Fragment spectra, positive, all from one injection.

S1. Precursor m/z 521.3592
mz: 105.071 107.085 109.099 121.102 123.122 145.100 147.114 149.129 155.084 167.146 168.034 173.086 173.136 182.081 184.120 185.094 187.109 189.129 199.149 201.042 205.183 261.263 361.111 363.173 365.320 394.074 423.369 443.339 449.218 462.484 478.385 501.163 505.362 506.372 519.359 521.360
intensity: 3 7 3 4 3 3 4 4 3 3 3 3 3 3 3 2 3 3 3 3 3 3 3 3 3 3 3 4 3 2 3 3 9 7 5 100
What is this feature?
The ion is C32H50NaO4+. This scan alone may not settle the call. tR 8.7 min.

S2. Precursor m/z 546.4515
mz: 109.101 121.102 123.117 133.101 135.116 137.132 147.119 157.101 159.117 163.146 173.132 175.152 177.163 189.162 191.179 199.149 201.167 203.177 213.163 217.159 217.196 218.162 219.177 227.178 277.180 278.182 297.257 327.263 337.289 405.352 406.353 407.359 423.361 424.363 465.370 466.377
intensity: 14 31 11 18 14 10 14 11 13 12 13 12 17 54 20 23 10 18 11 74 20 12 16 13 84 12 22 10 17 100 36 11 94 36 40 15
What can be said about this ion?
Ion C34H60NO4+, likely [M+NH4]+ of C34H56O4; structure open. tR 8.7 min.

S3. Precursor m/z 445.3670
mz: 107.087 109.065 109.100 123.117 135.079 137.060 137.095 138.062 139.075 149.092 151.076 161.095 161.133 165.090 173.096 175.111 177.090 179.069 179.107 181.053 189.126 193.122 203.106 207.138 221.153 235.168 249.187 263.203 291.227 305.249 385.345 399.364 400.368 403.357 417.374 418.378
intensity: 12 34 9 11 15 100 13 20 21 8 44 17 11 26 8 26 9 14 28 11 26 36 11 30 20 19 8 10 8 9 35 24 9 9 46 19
ion: - [C7H9O+] [C8H13+] [C9H15+] [C9H11O+] [C8H9O2+] [C9H13O+] - [C8H11O2+] - - - - [C10H13O2+] [C12H13O+] [C12H15O+] [C11H13O2+] - [C11H15O2+] - - [C12H17O2+] [C13H15O2+] [C13H19O2+] [C14H21O2+] [C15H23O2+] - - - - [C27H45O+] [C28H47O+] - [C27H47O2+] [C28H49O2+] -
Annotation?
Ion formula probably C29H49O3+. Estimated probability 0.55. tR 8.7 min.

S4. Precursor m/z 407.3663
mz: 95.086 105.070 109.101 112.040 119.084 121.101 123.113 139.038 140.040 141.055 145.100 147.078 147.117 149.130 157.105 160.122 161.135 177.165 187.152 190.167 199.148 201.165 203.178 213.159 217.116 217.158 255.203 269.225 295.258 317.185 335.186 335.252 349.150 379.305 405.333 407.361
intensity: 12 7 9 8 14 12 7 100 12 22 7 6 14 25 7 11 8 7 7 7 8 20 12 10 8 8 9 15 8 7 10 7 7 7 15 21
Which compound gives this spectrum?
The ion is C30H47+. This scan alone may not settle the call. Much of the strong signal is not assigned to this ion. tR 8.8 min.

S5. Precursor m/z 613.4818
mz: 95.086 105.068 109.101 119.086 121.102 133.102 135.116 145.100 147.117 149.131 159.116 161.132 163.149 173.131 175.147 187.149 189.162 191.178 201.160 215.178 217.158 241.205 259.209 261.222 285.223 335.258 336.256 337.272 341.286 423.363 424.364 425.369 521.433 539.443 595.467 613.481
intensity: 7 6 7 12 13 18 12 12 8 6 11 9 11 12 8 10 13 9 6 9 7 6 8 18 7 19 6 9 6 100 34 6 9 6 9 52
ion: [C7H11+] - [C8H13+] - [C9H13+] - [C10H15+] [C11H13+] [C11H15+] - [C12H15+] [C12H17+] - - - - - - - - [C15H21O+] - - [C18H29O+] - [C21H35O3+] - [C21H37O3+] - [C30H47O+] - - [C36H57O2+] [C36H59O3+] - [C39H65O5+ (precursor)]
Identity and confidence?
Ion C39H65O5+, likely [M+H]+ of C39H64O5; structure open. Estimated probability 0.82. tR 8.8 min.

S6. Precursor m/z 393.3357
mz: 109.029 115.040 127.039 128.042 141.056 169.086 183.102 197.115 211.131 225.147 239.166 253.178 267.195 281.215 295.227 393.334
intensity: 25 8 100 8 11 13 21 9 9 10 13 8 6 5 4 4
ion: [C6H5O2+] - [C6H7O3+] - - [C9H13O3+] [C10H15O3+] - - [C13H21O3+] - - [C16H27O3+] - [C18H31O3+] [C25H45O3+ (precursor)]
Best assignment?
Ion formula probably C25H45O3+. This scan alone may not settle the call. Estimated probability 0.87. tR 8.8 min.

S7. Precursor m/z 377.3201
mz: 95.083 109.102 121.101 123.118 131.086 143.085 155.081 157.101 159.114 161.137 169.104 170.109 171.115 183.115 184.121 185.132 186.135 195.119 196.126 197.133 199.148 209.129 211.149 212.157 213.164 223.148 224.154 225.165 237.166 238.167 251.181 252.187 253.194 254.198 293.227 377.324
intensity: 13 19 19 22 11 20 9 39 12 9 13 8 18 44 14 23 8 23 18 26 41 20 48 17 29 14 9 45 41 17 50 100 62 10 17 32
ion: - [C8H13+] [C9H13+] - [C10H11+] [C11H11+] - [C12H13+] - - - - - - - [C14H17+] - - - - [C15H19+] - [C16H19+] - [C16H21+] [C17H19+] - - - - - [C19H24+•] [C19H25+] - [C22H29+] [C28H41+ (precursor)]
Annotation?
Ion formula probably C28H41+. This scan alone may not settle the call. Estimated probability 0.84. tR 8.9 min.
Candidates, with the chance of each: 1alpha-hydroxyvitamin D2, C=C1C(=CC=C2CCCC3(C)C2CCC3C(C)C=CC(C)C(C)C)CC(O)CC1O as [M+H-2H2O]+: 0.25; Cc1c2c(cc3c1CCC1(C)C3CCC1C(C)C=CC(C)C(C)C)CCC=C2 as [M+H]+: 0.14; Cc1c2c(cc3c1CCC1(C)C3=CCC1C(C)C=CC(C)C(C)C)CCCC2 as [M+H]+: 0.05; not listed: 0.56

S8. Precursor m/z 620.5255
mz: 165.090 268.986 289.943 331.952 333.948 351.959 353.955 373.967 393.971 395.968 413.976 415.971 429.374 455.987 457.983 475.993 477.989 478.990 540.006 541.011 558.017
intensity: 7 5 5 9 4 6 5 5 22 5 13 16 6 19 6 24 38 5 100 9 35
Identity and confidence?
Ion formula probably C38H70NO5+. Much of the strong signal is not assigned to this ion. tR 9.0 min.

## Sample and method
Organism: Atta texana
Acquired on: maXis
Method: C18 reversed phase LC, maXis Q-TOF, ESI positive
Extract: dichloromethane-methanol (2:1)
Material: fungus garden
Setting: fungus garden layer B
Title: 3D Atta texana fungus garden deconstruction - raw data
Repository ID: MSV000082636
